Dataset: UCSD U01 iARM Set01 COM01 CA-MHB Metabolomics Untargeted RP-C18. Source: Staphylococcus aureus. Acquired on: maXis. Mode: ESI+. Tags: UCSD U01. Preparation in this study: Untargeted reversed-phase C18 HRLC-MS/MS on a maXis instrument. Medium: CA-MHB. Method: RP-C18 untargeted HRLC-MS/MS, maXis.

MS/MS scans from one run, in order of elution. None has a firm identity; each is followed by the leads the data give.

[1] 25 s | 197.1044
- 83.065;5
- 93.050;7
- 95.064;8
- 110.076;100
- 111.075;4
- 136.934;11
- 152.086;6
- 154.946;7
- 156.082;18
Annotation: Best ion formula, uncertain: C8H13N4O2+. This spectrum alone may not be enough to confirm it. Much of the strong signal is not assigned to this ion.

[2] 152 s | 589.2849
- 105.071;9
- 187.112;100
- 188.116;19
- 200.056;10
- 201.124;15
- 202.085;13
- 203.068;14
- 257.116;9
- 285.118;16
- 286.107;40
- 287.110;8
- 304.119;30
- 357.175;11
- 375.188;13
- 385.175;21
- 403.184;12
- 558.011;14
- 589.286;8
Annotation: Best ion formula, uncertain: C24H41N6O11+. (p = 0.55).
Peak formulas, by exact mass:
  105.071 C8H9+
  187.112 C13H15O+
  201.124 C9H17N2O3+
  203.068 C8H7N6O+
  589.286 C24H41N6O11+ (precursor)

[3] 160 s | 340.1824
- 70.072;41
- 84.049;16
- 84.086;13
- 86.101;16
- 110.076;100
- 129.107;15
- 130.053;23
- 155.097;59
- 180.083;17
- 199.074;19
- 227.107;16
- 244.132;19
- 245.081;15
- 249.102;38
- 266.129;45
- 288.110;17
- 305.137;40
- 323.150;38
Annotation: Reads as calcium adduct ion (CaC17H29N2ONa+). (p = 0.56)
